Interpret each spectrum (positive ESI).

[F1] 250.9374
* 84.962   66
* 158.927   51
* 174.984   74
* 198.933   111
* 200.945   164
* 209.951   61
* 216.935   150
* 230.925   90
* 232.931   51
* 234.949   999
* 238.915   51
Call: Reads as inorganic or metal-containing ion. Elutes at 2.3 min.

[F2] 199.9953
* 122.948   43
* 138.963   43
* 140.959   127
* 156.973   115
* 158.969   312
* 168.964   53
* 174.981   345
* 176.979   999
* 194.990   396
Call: Reads as inorganic or metal-containing ion. Elutes at 1.6 min.

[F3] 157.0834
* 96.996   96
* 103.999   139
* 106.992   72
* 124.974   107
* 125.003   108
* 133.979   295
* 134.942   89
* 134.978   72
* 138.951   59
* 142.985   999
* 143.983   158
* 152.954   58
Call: Best ion formula, uncertain: C6H14NaO3+. This spectrum alone may not be enough to confirm it. Some main peaks are unassigned, so the spectrum may be mixed. Elutes at 1.7 min.

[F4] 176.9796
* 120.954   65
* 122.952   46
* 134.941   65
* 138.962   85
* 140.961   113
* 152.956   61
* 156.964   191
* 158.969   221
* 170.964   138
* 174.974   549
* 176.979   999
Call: Reads as inorganic or metal-containing ion. Elutes at 1.8 min.

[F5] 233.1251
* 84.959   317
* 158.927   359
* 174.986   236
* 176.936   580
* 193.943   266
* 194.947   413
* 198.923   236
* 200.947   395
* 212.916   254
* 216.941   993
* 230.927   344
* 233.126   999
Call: Best ion formula, uncertain: C11H18N2NaO2+. This ion alone may not settle the call. Some main peaks are unassigned, so the spectrum may be mixed. Elutes at 2.1 min.

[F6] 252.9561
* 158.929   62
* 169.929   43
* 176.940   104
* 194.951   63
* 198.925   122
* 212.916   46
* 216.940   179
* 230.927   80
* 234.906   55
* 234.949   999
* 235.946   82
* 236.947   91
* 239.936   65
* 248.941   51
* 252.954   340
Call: Reads as inorganic or metal-containing ion. Elutes at 1.6 min.

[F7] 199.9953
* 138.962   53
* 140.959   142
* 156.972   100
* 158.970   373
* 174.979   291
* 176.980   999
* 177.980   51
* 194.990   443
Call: Reads as inorganic or metal-containing ion. Elutes at 2.2 min.

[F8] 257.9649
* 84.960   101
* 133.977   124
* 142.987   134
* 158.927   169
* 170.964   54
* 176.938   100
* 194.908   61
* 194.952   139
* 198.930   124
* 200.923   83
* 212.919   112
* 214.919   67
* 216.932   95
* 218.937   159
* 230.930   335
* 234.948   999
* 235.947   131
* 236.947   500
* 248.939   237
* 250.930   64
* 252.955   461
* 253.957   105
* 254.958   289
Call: Reads as inorganic or metal-containing ion. Elutes at 2.0 min.

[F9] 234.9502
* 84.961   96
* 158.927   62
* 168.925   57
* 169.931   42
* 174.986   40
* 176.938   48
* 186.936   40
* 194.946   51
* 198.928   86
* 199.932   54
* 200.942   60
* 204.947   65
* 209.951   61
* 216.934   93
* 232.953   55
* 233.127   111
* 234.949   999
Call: Reads as inorganic or metal-containing ion. This scan alone may not settle the call. Elutes at 2.0 min.

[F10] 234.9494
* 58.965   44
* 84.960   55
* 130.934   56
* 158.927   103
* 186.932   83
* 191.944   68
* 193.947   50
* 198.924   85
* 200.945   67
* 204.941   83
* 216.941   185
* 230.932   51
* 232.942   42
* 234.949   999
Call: Reads as inorganic or metal-containing ion. This scan alone may not settle the call. Elutes at 1.4 min.

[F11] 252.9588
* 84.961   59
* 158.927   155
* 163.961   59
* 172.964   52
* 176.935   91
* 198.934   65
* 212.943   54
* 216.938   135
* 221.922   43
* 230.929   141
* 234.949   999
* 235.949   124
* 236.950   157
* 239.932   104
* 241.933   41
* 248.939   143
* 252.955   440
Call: Reads as inorganic or metal-containing ion. Elutes at 1.5 min.

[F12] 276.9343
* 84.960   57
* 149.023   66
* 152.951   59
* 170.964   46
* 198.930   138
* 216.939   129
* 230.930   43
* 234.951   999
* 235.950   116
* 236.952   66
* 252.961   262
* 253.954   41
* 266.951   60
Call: Reads as inorganic or metal-containing ion. Elutes at 1.9 min.

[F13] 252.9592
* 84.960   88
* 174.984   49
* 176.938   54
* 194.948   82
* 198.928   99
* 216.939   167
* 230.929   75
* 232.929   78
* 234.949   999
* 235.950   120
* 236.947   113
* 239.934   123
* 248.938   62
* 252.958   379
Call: Reads as inorganic or metal-containing ion. Elutes at 2.1 min.

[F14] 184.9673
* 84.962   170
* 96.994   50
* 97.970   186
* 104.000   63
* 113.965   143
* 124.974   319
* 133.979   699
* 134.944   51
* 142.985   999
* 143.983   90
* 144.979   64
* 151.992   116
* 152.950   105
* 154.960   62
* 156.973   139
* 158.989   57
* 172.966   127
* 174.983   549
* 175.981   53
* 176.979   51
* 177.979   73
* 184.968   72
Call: Reads as inorganic or metal-containing ion. Elutes at 2.1 min.

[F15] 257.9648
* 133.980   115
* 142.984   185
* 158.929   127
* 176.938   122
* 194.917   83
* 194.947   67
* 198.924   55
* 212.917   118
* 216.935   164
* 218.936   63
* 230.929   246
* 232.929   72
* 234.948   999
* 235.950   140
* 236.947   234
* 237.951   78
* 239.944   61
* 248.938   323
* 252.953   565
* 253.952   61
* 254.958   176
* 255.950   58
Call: Reads as inorganic or metal-containing ion. Elutes at 1.4 min.

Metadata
Source: Mus musculus
Mass spectrometer: impact
Preparation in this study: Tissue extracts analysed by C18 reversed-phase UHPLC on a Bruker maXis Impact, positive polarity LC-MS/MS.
Material: vagina
Method: C18 RP-UHPLC positive maXis Impact
Keywords: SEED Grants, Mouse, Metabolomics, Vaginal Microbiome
